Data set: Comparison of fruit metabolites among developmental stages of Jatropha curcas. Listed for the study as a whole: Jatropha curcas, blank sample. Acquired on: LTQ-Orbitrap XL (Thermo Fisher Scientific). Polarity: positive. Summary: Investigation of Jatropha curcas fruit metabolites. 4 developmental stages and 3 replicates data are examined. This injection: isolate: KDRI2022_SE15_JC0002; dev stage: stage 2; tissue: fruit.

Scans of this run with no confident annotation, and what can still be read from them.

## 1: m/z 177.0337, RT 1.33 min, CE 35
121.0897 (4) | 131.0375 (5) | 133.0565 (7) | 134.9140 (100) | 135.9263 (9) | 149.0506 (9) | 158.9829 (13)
Likely inorganic or metal-containing ion. A better scan would help confirm this. (p = 0.78)

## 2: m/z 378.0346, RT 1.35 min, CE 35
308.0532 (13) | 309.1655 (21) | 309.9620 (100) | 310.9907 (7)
Likely inorganic or metal-containing ion. A better scan would help confirm this. (p = 0.78)

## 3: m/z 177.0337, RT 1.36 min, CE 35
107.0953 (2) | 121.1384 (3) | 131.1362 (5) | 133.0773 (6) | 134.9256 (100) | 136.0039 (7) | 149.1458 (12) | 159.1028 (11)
Likely inorganic or metal-containing ion. A better scan would help confirm this. (p = 0.78)

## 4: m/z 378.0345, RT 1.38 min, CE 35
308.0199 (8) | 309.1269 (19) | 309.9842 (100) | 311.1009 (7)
Likely inorganic or metal-containing ion. A better scan would help confirm this. (p = 0.78)

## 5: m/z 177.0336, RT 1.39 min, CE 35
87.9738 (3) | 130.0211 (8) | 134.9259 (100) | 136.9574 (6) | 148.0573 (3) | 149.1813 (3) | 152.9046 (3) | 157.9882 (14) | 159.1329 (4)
Likely inorganic or metal-containing ion. A better scan would help confirm this. (p = 0.78)

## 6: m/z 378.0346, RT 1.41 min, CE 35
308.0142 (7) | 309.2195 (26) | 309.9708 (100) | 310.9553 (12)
Likely inorganic or metal-containing ion. (p = 0.80)

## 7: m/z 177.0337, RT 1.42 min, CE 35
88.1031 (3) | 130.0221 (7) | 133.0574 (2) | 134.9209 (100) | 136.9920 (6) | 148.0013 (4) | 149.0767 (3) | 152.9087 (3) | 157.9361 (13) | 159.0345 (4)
Likely inorganic or metal-containing ion. A better scan would help confirm this. (p = 0.78)

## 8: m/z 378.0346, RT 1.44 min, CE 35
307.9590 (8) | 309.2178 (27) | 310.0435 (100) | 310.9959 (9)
Likely inorganic or metal-containing ion. A better scan would help confirm this. (p = 0.78)

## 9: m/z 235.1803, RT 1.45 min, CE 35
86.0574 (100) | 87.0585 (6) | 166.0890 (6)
Tentative composition C14H23N2O+. A better scan would help confirm this. Some main peaks are unassigned, so the spectrum may be mixed.

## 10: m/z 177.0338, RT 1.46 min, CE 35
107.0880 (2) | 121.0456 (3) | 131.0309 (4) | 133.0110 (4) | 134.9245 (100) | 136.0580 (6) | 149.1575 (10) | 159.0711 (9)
Likely inorganic or metal-containing ion. A better scan would help confirm this. (p = 0.78)

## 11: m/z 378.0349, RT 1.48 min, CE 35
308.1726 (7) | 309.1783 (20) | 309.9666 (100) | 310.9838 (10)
Likely inorganic or metal-containing ion. A better scan would help confirm this. (p = 0.78)

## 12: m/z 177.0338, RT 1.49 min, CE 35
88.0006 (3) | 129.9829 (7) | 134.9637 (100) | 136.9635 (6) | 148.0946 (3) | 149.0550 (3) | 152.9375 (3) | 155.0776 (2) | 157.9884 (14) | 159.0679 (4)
Likely inorganic or metal-containing ion. A better scan would help confirm this. (p = 0.78)

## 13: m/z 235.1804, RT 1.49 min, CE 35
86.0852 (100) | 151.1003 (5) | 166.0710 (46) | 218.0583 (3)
Tentative composition C14H23N2O+. A better scan would help confirm this. (p = 0.86)

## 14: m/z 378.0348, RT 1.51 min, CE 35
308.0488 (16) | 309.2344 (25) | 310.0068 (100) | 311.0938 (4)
Likely inorganic or metal-containing ion. A better scan would help confirm this. (p = 0.78)

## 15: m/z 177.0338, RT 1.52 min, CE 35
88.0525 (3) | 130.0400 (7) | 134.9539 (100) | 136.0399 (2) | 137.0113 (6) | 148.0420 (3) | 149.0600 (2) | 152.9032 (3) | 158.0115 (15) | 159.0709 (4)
Likely inorganic or metal-containing ion. A better scan would help confirm this. (p = 0.78)

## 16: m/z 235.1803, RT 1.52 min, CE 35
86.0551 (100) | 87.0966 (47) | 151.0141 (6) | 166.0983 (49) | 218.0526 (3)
Tentative composition C14H23N2O+. A better scan would help confirm this. Some main peaks are unassigned, so the spectrum may be mixed.

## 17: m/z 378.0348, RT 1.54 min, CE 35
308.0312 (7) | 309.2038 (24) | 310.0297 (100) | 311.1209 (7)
Likely inorganic or metal-containing ion. A better scan would help confirm this. (p = 0.78)

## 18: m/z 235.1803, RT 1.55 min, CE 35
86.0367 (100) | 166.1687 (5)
Tentative composition C14H23N2O+. A better scan would help confirm this. Some main peaks are unassigned, so the spectrum may be mixed.

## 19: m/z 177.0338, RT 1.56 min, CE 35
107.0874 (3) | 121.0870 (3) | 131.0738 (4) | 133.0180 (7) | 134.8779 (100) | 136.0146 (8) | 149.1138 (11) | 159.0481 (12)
Likely inorganic or metal-containing ion. A better scan would help confirm this. (p = 0.78)

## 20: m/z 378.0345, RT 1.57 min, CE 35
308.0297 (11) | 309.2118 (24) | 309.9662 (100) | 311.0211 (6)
Likely inorganic or metal-containing ion. A better scan would help confirm this. (p = 0.78)

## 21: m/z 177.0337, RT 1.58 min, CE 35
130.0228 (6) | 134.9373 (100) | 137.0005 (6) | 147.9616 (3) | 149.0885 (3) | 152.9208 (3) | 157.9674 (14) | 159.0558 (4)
Likely inorganic or metal-containing ion. A better scan would help confirm this. (p = 0.78)

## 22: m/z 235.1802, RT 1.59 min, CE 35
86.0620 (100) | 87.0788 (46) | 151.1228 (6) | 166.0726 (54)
Tentative composition C14H23N2O+. A better scan would help confirm this. Some main peaks are unassigned, so the spectrum may be mixed.
